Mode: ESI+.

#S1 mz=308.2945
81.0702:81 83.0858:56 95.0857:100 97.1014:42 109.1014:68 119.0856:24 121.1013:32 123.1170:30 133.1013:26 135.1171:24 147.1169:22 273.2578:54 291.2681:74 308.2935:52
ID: A weak lead: FA 20:2 amide, C20H37NO, [M+H]+. Confidence 0.50. RT = 693 s.
Peak formulas, by exact mass: m/z 81.0702 C6H9+; m/z 83.0858 C6H11+; m/z 95.0857 C7H11+; m/z 97.1014 C7H13+; m/z 109.1014 C8H13+; m/z 119.0856 C9H11+; m/z 121.1013 C9H13+; m/z 123.1170 C9H15+; m/z 133.1013 C10H13+; m/z 135.1171 C10H15+; m/z 147.1169 C11H15+; m/z 273.2578 C20H33+ loss of H2O + NH3; m/z 291.2681 C20H35O+ loss of NH3; m/z 308.2935 precursor

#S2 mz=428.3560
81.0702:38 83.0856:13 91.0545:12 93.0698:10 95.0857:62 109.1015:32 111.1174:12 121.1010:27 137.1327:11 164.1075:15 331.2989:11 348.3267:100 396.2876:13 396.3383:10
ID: Candidate ion formulas, none certain: C25H50NO2S+ (92% of fragment height). If right, neutral C25H49NO2S, [M+H]+. Under C25H50NO2S+: assigned ions: 348.3267 C23H42NO+, 331.2989 C23H39O+, 164.1075 C10H14NO+, 137.1327 C10H17+, 121.1010 C9H13+, 111.1174 C8H15+, 109.1015 C8H13+, 95.0857 C7H11+, 93.0698 C7H9+, 91.0545 C7H7+, 83.0856 C6H11+, 81.0702 C6H9+. RT = 719 s

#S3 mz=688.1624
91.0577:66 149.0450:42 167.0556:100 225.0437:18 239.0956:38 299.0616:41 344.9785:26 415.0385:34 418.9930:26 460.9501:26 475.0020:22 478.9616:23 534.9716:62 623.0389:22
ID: Reads as siloxane background ion. Confidence 0.95. RT = 716 s

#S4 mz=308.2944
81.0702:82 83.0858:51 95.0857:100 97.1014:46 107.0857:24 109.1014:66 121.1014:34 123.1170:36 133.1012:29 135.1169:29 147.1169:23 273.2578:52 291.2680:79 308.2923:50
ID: A weak lead: FA 20:2 amide, C20H37NO, [M+H]+. Confidence 0.50. RT = 685 s.
Peak formulas, by exact mass: m/z 81.0702 C6H9+; m/z 83.0858 C6H11+; m/z 95.0857 C7H11+; m/z 97.1014 C7H13+; m/z 107.0857 C8H11+; m/z 109.1014 C8H13+; m/z 121.1014 C9H13+; m/z 123.1170 C9H15+; m/z 133.1012 C10H13+; m/z 135.1169 C10H15+; m/z 147.1169 C11H15+; m/z 273.2578 C20H33+ loss of H2O + NH3; m/z 291.2680 C20H35O+ loss of NH3; m/z 308.2923 precursor

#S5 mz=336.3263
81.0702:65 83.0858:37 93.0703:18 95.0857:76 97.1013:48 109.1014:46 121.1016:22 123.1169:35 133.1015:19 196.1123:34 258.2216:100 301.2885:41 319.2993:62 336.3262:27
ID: Ion formula C22H42NO+; adduct and structure open. Confidence 0.99. RT = 701 s.
Peak formulas, by exact mass: m/z 81.0702 C6H9+; m/z 83.0858 C6H11+; m/z 93.0703 C7H9+; m/z 95.0857 C7H11+; m/z 97.1013 C7H13+; m/z 109.1014 C8H13+; m/z 121.1016 C9H13+; m/z 123.1169 C9H15+; m/z 133.1015 C10H13+; m/z 301.2885 C22H37+ loss of H2O + NH3; m/z 319.2993 C22H39O+ loss of NH3; m/z 336.3262 precursor

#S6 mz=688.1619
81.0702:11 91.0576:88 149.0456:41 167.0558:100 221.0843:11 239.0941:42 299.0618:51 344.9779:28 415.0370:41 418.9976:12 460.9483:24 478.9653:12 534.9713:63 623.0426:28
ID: Reads as siloxane background ion. Confidence 0.95. RT = 704 s

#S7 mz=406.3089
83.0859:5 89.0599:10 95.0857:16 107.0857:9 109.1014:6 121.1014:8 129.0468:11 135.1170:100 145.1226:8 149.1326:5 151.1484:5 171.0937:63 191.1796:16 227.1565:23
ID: Candidate ion formulas, none certain: C21H45NO4P+ (93% of fragment height). Small ions: 149.1326 C11H17+, 145.1226 C8H17O2+, 135.1170 C10H15+, 121.1014 C9H13+, 109.1014 C8H13+, 107.0857 C8H11+, 95.0857 C7H11+, 89.0599 C4H9O2+. RT = 711 s

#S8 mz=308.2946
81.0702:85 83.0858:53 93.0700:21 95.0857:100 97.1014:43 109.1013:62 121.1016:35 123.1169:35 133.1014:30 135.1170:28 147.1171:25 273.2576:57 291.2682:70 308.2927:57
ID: A weak lead: FA 20:2 amide, C20H37NO, [M+H]+. Confidence 0.50. RT = 701 s.
Peak formulas, by exact mass: m/z 81.0702 C6H9+; m/z 83.0858 C6H11+; m/z 93.0700 C7H9+; m/z 95.0857 C7H11+; m/z 97.1014 C7H13+; m/z 109.1013 C8H13+; m/z 121.1016 C9H13+; m/z 123.1169 C9H15+; m/z 133.1014 C10H13+; m/z 135.1170 C10H15+; m/z 147.1171 C11H15+; m/z 273.2576 C20H33+ loss of H2O + NH3; m/z 291.2682 C20H35O+ loss of NH3; m/z 308.2927 precursor

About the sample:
Source given for the study: environmental samples
Acquired on: Q-Exactive
Preparation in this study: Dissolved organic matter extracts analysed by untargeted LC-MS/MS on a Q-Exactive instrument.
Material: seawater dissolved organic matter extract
Method: Q-Exactive LC-MS/MS
Dataset: DOM Scripps Pier - 02162016
Repository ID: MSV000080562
